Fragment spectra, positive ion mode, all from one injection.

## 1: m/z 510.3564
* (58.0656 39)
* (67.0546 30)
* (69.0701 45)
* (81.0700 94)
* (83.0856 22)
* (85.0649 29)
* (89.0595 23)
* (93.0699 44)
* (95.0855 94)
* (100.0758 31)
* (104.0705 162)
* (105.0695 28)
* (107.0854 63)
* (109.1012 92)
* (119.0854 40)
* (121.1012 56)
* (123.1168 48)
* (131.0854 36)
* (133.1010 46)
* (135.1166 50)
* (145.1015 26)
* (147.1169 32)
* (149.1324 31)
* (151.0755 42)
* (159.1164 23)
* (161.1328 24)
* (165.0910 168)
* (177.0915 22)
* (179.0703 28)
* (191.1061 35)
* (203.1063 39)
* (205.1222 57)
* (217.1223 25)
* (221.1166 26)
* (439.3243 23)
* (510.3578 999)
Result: Ranked ion formulas (unconfirmed): C32H48NO4+ 0.77. If C32H48NO4+: assigned ions: 221.1166 C13H17O3+, 217.1223 C14H17O2+, 205.1222 C13H17O2+, 203.1063 C13H15O2+, 191.1061 C12H15O2+, 179.0703 C10H11O3+, 177.0915 C11H13O2+, 165.0910 C10H13O2+, 161.1328 C12H17+, 159.1164 C12H15+, 151.0755 C9H11O2+, 149.1324 C11H17+, 147.1169 C11H15+, 145.1015 C11H13+, 135.1166 C10H15+, 131.0854 C10H11+, 123.1168 C9H15+, 121.1012 C9H13+, 119.0854 C9H11+, 109.1012 C8H13+, 107.0854 C8H11+, 105.0695 C8H9+, 104.0705 C4H10NO2+, 100.0758 C5H10NO+, 95.0855 C7H11+, 93.0699 C7H9+, 85.0649 C5H9O+, 83.0856 C6H11+, 81.0700 C6H9+, 69.0701 C5H9+, 67.0546 C5H7+, 58.0656 C3H8N+. Eluted at 274 s.

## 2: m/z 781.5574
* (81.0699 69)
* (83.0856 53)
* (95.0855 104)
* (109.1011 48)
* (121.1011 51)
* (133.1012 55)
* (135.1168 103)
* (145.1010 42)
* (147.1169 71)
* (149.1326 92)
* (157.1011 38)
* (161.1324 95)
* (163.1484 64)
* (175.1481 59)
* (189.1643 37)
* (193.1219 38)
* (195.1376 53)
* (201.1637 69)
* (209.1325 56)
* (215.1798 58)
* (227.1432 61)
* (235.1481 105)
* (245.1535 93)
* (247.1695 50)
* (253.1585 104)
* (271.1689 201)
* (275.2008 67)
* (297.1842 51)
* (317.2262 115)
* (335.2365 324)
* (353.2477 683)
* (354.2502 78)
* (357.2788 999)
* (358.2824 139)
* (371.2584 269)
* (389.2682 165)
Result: Best ion formula, uncertain: C48H77O8+. Eluted at 275 s.
Peak assignments: 389.2682 C24H37O4+; 371.2584 C24H35O3+; 357.2788 C24H37O2+; 353.2477 C24H33O2+; 335.2365 C24H31O+; 317.2262 C24H29+; 297.1842 C20H25O2+; 275.2008 C18H27O2+; 271.1689 C18H23O2+; 253.1585 C18H21O+; 247.1695 C16H23O2+; 245.1535 C16H21O2+; 235.1481 C18H19+; 227.1432 C16H19O+; 215.1798 C16H23+; 209.1325 C16H17+; 201.1637 C15H21+; 195.1376 C12H19O2+; 175.1481 C13H19+; 163.1484 C12H19+; 161.1324 C12H17+; 149.1326 C11H17+; 147.1169 C11H15+; 145.1010 C11H13+; 135.1168 C10H15+; 121.1011 C9H13+; 109.1011 C8H13+; 95.0855 C7H11+; 83.0856 C6H11+; 81.0699 C6H9+

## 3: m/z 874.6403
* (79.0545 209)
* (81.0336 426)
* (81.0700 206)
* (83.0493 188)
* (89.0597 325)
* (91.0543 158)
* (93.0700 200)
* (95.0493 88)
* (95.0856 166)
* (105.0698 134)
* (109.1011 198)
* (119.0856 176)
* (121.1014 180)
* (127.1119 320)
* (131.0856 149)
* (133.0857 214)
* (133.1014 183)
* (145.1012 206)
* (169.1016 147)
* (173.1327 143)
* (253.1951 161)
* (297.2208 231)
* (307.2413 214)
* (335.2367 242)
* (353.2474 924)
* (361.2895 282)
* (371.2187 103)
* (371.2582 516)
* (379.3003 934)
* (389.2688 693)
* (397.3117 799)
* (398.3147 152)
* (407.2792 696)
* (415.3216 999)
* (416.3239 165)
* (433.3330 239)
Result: Small ions: 173.1327 C13H17+, 169.1016 C13H13+, 145.1012 C11H13+, 131.0856 C10H11+, 127.1119 C8H15O+, 121.1014 C9H13+, 119.0856 C9H11+, 109.1011 C8H13+, 105.0698 C8H9+, 95.0856 C7H11+, 95.0493 C6H7O+, 93.0700 C7H9+, 91.0543 C7H7+, 89.0597 C4H9O2+, 83.0493 C5H7O+, 81.0700 C6H9+, 81.0336 C5H5O+, 79.0545 C6H7+. Eluted at 278 s.

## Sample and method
Species: Homo sapiens
MS platform: Q Exactive
Study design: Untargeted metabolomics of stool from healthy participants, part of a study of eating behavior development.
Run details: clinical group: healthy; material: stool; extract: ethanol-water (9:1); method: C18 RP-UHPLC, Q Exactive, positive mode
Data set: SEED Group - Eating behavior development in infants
